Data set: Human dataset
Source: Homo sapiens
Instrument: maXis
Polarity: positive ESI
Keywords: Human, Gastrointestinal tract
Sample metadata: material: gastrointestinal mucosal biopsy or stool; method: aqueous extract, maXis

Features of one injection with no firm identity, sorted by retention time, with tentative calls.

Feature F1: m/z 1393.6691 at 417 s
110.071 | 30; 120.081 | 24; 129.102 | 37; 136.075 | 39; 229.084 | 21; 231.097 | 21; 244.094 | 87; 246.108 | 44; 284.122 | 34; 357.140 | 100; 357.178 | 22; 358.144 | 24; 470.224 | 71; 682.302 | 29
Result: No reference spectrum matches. Formula: undetermined.

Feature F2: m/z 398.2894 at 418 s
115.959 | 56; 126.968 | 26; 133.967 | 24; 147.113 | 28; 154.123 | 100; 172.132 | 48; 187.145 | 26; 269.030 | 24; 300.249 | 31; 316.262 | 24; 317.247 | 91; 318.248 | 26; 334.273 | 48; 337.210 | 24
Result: Best ion formula, uncertain: C22H40NO5+. Much of the strong signal is not assigned to this ion.

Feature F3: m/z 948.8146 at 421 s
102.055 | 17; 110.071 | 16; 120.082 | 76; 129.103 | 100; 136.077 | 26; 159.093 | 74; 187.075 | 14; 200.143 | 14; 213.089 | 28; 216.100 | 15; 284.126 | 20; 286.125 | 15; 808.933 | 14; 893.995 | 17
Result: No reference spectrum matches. Formula: undetermined. Low-mass fragments fit 102.055 C4H8NO2+.

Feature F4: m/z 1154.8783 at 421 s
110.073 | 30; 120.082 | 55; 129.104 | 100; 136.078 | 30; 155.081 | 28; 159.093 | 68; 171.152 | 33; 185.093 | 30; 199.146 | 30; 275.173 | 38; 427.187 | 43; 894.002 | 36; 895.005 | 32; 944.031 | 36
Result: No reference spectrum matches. Formula: undetermined.

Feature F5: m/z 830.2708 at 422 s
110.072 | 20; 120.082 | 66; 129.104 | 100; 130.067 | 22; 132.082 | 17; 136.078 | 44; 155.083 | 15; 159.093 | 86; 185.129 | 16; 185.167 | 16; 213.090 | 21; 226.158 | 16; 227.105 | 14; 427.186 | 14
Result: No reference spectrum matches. Formula: undetermined.

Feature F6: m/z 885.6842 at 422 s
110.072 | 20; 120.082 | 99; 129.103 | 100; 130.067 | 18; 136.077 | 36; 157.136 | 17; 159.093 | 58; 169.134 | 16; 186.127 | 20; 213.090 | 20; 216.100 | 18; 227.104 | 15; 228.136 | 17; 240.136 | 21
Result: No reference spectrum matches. Formula: undetermined. Low-mass fragments fit 169.134 C9H17N2O+.

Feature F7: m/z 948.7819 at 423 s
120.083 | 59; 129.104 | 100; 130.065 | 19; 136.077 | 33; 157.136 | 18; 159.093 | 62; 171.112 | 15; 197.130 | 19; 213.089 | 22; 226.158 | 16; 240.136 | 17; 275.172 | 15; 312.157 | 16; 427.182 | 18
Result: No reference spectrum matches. Formula: undetermined. Low-mass fragments fit 130.065 C9H8N+. Possible markers: 130.065 (indole methylene).

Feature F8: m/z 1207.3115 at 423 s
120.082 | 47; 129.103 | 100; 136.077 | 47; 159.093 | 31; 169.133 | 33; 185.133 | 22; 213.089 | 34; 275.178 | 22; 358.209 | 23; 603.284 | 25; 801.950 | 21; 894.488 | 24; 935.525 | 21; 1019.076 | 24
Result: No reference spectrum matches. Formula: undetermined.

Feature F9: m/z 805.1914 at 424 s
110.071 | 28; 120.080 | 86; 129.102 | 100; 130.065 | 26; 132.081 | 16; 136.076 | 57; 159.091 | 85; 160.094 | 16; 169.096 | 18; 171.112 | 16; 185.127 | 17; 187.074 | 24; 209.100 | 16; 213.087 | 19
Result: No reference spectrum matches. Formula: undetermined. Low-mass fragments fit 132.081 C9H10N+, 130.065 C9H8N+. Possible markers: 130.065 (indole methylene).

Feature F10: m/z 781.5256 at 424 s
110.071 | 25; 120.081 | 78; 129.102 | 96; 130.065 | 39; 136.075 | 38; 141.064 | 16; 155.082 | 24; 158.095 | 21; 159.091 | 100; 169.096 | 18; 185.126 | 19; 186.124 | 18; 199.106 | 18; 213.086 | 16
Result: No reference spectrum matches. Formula: undetermined. Low-mass fragments fit 130.065 C9H8N+. Possible markers: 130.065 (indole methylene).

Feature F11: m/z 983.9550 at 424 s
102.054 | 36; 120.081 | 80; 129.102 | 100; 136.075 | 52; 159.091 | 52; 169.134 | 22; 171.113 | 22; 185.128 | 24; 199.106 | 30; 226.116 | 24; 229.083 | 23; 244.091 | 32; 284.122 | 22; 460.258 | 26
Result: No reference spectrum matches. Formula: undetermined. Low-mass fragments fit 102.054 C4H8NO2+.

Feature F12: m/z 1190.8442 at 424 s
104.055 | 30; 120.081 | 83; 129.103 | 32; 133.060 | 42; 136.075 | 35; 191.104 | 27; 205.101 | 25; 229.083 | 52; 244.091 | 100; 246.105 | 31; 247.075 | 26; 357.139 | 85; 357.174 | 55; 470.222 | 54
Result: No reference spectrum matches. Formula: undetermined.

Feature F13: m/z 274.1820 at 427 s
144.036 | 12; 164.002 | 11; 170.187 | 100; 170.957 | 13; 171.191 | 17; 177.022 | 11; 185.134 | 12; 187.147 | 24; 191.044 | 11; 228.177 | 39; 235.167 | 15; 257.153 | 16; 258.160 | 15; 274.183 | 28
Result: Best ion formula, uncertain: C14H28NO2S+. A better scan would help confirm this. Much of the strong signal is not assigned to this ion.

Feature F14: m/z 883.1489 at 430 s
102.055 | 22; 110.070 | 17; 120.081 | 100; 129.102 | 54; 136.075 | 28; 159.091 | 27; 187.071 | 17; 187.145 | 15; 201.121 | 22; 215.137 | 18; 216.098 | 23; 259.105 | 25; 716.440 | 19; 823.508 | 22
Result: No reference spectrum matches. Formula: undetermined. Low-mass fragments fit 102.055 C4H8NO2+.

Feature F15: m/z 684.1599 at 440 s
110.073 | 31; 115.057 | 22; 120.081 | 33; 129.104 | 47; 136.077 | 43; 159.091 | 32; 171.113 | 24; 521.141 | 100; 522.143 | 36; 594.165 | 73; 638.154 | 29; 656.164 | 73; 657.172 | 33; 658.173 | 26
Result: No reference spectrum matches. Formula: undetermined. Losses from the precursor: CO to 656.164, CH2O2 to 638.154.

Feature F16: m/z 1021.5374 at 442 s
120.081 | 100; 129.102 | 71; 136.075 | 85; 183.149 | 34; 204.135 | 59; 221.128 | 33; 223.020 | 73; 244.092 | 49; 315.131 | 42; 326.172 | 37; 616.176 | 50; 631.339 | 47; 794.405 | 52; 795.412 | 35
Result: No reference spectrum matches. Formula: undetermined.

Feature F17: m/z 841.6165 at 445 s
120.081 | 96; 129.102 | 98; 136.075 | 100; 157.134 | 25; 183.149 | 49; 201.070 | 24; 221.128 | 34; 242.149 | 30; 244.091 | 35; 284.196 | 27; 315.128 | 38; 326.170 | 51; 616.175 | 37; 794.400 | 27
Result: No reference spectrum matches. Formula: undetermined.

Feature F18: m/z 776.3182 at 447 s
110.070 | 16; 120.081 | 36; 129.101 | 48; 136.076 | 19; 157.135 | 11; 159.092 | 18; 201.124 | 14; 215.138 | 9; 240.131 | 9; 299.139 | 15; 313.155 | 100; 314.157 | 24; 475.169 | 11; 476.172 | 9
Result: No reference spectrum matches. Formula: undetermined.

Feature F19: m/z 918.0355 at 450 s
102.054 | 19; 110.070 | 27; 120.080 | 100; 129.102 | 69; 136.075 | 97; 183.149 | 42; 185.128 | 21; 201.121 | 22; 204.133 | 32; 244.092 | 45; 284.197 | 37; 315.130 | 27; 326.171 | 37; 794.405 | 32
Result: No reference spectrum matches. Formula: undetermined. Low-mass fragments fit 102.054 C4H8NO2+.

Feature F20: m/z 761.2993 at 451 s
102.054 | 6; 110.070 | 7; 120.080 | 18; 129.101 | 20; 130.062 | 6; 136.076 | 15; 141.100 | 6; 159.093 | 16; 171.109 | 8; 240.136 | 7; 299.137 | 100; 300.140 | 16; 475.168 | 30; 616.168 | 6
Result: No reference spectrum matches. Formula: undetermined. Low-mass fragments fit 102.054 C4H8NO2+.

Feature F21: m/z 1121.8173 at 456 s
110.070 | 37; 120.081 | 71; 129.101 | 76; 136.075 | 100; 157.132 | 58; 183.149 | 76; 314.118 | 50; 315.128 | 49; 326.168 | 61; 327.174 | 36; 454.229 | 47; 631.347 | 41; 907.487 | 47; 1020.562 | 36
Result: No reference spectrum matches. Formula: undetermined.

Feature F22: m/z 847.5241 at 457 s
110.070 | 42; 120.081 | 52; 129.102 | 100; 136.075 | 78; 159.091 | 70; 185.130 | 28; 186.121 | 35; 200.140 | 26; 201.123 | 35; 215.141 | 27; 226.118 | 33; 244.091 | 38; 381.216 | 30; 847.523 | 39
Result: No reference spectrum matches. Formula: undetermined.

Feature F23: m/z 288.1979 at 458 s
91.060 | 8; 101.041 | 11 C5H9S+; 109.101 | 18 C8H13+; 116.057 | 16; 151.993 | 9; 166.098 | 8; 184.206 | 100 C12H26N+; 196.210 | 9; 208.203 | 12; 220.887 | 11; 242.193 | 29 C14H28NS+ loss of CH2O2; 244.204 | 15; 271.175 | 22; 288.195 | 41 precursor
Result: [M+H]+ of C15H29NO2S; probably 2-undecyl-1,3-thiazolidine-4-carboxylic Acid, CCCCCCCCCCCC1NC(C(=O)O)CS1 or a near isomer. Confidence 0.70.
Ranked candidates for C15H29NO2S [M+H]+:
- 2-undecyl-1,3-thiazolidine-4-carboxylic Acid, CCCCCCCCCCCC1NC(C(=O)O)CS1 70%
- none of these 30%

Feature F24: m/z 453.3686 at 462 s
107.087 | 5 C8H11+; 113.097 | 5 C7H13O+; 121.100 | 5 C9H13+; 124.115 | 5; 139.112 | 5 C9H15O+; 156.885 | 5; 192.167 | 6; 210.185 | 100 C13H24NO+; 211.187 | 11; 227.212 | 35 C13H27N2O+; 228.207 | 8; 266.935 | 5; 341.653 | 5; 418.328 | 5 C26H44NO3+ loss of H2O + NH3
Result: Best ion formula, uncertain: C26H49N2O4+. A better scan would help confirm this. Confidence 0.80.

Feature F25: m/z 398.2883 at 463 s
109.100 | 14 C8H13+; 115.963 | 14; 121.102 | 13; 133.101 | 13 C10H13+; 135.077 | 13; 139.113 | 17; 161.133 | 16 C12H17+; 171.119 | 14; 299.235 | 14 C21H31O+ loss of CH9NO4; 317.246 | 100 C21H33O2+ loss of CH7NO3; 318.247 | 13; 333.976 | 14; 334.271 | 29 C21H36NO2+ loss of CH2O2 + H2O; 373.960 | 17
Result: Best ion formula, uncertain: C22H40NO5+. Confidence 0.84.

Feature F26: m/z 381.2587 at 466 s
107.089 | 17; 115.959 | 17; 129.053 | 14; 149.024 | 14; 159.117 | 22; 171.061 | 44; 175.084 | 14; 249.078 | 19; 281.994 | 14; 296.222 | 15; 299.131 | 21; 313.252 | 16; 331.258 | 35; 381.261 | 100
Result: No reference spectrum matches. Formula: undetermined. Low-mass fragments fit 159.117 C12H15+.

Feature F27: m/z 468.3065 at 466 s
89.944 | 5; 115.937 | 6; 115.956 | 6; 119.083 | 6; 124.999 | 11 C2H6O4P+; 181.009 | 6; 184.073 | 100 C5H15NO4P+; 185.076 | 16; 234.905 | 5; 266.193 | 5; 321.873 | 5; 357.184 | 6; 377.994 | 5; 380.696 | 5
Result: Best ion formula, uncertain: C22H47NO7P+. Likely class: Glycerophospholipids. Confidence 0.84.

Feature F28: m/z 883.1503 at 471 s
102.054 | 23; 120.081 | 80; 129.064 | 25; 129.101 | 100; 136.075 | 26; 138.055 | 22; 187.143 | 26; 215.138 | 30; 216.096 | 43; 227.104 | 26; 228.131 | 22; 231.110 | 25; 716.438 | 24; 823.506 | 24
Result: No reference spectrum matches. Formula: undetermined. Low-mass fragments fit 102.054 C4H8NO2+.

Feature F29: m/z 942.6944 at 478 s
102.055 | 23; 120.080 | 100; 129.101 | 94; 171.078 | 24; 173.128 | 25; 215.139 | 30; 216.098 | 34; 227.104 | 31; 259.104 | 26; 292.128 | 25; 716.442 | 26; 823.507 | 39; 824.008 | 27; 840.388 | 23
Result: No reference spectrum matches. Formula: undetermined. Low-mass fragments fit 102.055 C4H8NO2+.
